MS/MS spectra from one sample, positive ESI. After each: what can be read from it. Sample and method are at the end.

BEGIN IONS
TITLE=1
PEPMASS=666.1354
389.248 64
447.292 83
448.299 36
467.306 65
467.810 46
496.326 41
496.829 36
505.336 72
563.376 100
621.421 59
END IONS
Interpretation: No formula scored well. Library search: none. RT 10.3 min.

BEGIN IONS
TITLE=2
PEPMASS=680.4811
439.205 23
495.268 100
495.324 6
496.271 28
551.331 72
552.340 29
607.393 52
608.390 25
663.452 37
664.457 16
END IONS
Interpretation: [M+NH4]+ of C42H63O4P, probably Tris(2,4-di-tert-butylphenyl)phosphate, CC(C)(C)c1ccc(OP(=O)(Oc2ccc(C(C)(C)C)cc2C(C)(C)C)Oc2ccc(C(C)(C)C)cc2C(C)(C)C)c(C(C)(C)C)c1. Class: Organic phosphoric acids and derivatives. Estimated probability 0.80. RT 10.8 min.
Peak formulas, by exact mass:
663.452 C42H64O4P+ loss of NH3
607.393 C38H56O4P+ loss of C4H11N
495.268 C30H40O4P+ loss of C12H27N
439.205 C26H32O4P+
Candidates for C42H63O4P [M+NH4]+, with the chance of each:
Tris(2,4-di-tert-butylphenyl)phosphate, CC(C)(C)c1ccc(OP(=O)(Oc2ccc(C(C)(C)C)cc2C(C)(C)C)Oc2ccc(C(C)(C)C)cc2C(C)(C)C)c(C(C)(C)C)c1, p=80%
something else, p=20%

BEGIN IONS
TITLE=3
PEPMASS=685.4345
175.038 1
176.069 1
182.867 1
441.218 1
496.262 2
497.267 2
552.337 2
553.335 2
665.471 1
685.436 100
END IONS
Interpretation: Best ion formula, uncertain: C42H63NaO4P+. This scan alone may not settle the call. RT 10.8 min.

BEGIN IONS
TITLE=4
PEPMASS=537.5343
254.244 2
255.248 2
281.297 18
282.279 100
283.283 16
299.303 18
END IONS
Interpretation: Ion C34H69N2O2+, likely [M+H]+ of C34H68N2O2; structure open. This scan alone may not settle the call. Estimated probability 0.93. RT 11.2 min.
Peak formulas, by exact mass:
282.279 C18H36NO+
Candidates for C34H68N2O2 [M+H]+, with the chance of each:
N-[2-(hexadecanoylamino)ethyl]hexadecanamide, CCCCCCCCCCCCCCCC(=O)NCCNC(=O)CCCCCCCCCCCCCCC, p=45%
something else, p=55%

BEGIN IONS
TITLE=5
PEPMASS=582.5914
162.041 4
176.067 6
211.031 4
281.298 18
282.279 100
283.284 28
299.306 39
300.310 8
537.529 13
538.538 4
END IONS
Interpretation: [M+NH4]+ of C36H72N2O2; a weak lead is N-[2-(hexadecanoylamino)ethyl]octadecanamide, CCCCCCCCCCCCCCCCCC(=O)NCCNC(=O)CCCCCCCCCCCCCCC or something close to it. This scan alone may not settle the call. Estimated probability 0.67. RT 11.2 min.
Peak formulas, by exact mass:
299.306 C18H39N2O+
282.279 C18H36NO+
Candidates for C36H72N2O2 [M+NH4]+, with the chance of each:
N-[2-(hexadecanoylamino)ethyl]octadecanamide, CCCCCCCCCCCCCCCCCC(=O)NCCNC(=O)CCCCCCCCCCCCCCC, p=67%
something else, p=33%

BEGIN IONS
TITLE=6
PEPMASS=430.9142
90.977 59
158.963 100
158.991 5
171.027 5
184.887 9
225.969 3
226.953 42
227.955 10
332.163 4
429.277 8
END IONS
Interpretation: Probably not a sample metabolite as such: salt cluster ion, C6H6O12Na7+. Estimated probability 0.84. RT 12.1 min.

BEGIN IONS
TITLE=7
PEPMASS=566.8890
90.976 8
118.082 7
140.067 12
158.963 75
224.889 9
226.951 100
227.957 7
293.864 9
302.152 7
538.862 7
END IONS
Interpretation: Probably not a sample metabolite as such: salt cluster ion, C8O8F12Na5+. Estimated probability 0.86. RT 12.2 min.

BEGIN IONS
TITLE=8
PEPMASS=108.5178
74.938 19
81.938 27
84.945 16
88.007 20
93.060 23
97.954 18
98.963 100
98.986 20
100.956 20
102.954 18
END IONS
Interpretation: Likely inorganic or metal-containing ion. Estimated probability 0.80. RT 12.2 min.

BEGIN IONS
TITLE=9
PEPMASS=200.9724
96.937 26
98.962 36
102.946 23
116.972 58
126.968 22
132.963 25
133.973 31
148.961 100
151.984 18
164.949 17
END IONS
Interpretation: Likely inorganic or metal-containing ion. Estimated probability 0.65. RT 12.2 min.

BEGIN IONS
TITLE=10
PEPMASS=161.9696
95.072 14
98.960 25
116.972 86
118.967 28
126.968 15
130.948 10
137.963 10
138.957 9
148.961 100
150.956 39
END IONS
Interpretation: Likely inorganic or metal-containing ion. Estimated probability 0.80. RT 12.2 min.

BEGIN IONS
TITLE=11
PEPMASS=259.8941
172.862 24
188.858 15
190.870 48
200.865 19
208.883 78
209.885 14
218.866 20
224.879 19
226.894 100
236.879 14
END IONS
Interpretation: Likely inorganic or metal-containing ion. Estimated probability 0.80. RT 12.3 min.

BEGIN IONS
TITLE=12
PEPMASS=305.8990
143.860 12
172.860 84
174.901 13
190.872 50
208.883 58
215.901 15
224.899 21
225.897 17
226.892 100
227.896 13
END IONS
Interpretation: Likely inorganic or metal-containing ion. Estimated probability 0.80. RT 12.3 min.

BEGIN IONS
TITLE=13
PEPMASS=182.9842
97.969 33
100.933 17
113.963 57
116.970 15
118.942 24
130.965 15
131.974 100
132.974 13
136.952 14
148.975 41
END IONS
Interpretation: Likely inorganic or metal-containing ion. Estimated probability 0.80. RT 12.4 min.

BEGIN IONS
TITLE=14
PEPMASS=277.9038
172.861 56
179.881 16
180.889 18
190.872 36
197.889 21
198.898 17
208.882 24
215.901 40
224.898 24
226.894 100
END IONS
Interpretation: Likely inorganic or metal-containing ion. Estimated probability 0.80. RT 12.4 min.

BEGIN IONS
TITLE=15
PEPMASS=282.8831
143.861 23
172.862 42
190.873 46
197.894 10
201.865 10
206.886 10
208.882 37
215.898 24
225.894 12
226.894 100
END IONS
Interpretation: Likely inorganic or metal-containing ion. Estimated probability 0.80. RT 12.4 min.

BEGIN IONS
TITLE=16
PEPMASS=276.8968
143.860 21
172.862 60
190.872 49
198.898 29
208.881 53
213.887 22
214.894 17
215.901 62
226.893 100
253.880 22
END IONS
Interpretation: Likely inorganic or metal-containing ion. Estimated probability 0.80. RT 12.5 min.

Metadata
Sample origin: Mus musculus
Mass spectrometer: impact
Extract: methanol-water (1:1)
Material: caecum tissue
Method: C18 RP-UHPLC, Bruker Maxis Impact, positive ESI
Health: healthy
Data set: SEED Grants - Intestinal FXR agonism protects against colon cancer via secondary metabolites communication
